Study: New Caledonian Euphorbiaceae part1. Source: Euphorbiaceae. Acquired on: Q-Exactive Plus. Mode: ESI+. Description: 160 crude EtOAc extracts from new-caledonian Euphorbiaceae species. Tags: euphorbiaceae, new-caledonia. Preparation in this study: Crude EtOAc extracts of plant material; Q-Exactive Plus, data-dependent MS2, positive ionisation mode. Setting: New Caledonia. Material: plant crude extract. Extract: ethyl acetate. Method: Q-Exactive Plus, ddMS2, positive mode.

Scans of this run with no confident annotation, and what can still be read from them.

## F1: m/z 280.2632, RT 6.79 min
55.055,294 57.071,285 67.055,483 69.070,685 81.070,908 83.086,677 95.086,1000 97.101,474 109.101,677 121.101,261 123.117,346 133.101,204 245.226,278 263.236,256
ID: Small ions: 123.117 C9H15+, 121.101 C9H13+, 109.101 C8H13+, 97.101 C7H13+, 95.086 C7H11+, 83.086 C6H11+, 81.070 C6H9+, 69.070 C5H9+, 67.055 C5H7+, 57.071 C4H9+, 55.055 C4H7+.

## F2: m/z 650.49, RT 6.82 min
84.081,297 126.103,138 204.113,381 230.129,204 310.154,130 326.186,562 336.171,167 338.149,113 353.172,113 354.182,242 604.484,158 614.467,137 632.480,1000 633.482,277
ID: Small ions: 84.081 C5H10N+.

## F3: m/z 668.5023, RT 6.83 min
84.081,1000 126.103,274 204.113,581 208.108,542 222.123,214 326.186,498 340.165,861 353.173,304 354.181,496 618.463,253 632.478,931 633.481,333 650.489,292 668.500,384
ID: Small ions: 84.081 C5H10N+.

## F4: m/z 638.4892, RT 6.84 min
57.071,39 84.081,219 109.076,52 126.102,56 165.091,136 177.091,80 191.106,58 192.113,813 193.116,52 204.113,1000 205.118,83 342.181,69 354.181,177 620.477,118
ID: Small ions: 109.076 C6H9N2+, 84.081 C5H10N+.

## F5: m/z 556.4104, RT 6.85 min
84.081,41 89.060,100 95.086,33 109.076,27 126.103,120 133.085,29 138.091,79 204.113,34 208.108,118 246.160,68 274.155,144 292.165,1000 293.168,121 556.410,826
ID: Small ions: 89.060 C4H9O2+.

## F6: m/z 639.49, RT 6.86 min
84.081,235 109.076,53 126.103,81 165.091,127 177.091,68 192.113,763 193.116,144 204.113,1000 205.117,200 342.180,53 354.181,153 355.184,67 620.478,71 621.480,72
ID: Small ions: 109.076 C6H9N2+, 84.081 C5H10N+.

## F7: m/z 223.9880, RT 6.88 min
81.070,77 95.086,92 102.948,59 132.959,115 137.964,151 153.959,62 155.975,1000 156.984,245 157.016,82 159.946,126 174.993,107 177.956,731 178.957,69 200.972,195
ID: Reads as inorganic or metal-containing ion.

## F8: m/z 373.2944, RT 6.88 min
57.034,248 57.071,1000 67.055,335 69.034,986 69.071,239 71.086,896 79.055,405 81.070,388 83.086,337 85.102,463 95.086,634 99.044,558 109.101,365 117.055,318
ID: Small ions: 117.055 C5H9O3+, 109.101 C8H13+, 99.044 C5H7O2+, 95.086 C7H11+, 85.102 C6H13+, 83.086 C6H11+, 81.070 C6H9+, 79.055 C6H7+, 71.086 C5H11+, 69.071 C5H9+, 69.034 C4H5O+, 67.055 C5H7+, 57.071 C4H9+.

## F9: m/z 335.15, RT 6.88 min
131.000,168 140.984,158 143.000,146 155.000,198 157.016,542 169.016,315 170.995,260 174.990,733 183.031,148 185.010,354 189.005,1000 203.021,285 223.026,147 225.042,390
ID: Likely nickel adduct ion: NiC16H27N3O+.

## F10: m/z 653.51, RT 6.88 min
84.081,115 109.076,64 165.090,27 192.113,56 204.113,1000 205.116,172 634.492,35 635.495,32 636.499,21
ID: Small ions: 109.076 C6H9N2+, 84.081 C5H10N+.

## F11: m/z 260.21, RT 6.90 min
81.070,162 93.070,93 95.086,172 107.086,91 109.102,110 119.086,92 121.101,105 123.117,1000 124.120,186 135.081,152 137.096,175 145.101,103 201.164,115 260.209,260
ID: Small ions: 123.117 C9H15+, 121.101 C9H13+, 109.102 C8H13+, 107.086 C8H11+, 95.086 C7H11+, 93.070 C7H9+, 81.070 C6H9+.

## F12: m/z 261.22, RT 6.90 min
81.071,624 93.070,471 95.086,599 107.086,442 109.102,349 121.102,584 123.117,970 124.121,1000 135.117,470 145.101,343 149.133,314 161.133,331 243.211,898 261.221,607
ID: Small ions: 161.133 C12H17+, 149.133 C11H17+, 145.101 C11H13+, 135.117 C10H15+, 123.117 C9H15+, 121.102 C9H13+, 109.102 C8H13+, 107.086 C8H11+, 95.086 C7H11+, 93.070 C7H9+, 81.071 C6H9+.

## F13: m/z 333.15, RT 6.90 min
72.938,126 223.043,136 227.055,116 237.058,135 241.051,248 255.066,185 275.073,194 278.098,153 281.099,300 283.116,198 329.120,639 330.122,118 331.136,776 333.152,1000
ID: Likely iron adduct ion: FeC16H27N3O+. A better scan would help confirm this.

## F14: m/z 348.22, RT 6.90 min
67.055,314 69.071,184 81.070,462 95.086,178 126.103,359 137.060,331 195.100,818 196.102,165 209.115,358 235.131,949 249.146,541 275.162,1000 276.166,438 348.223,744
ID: Small ions: 137.060 C8H9O2+, 95.086 C7H11+, 81.070 C6H9+.

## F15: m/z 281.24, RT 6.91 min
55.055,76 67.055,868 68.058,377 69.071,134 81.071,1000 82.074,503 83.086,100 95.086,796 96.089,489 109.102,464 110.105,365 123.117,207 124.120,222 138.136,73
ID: Small ions: 81.071 C6H9+.
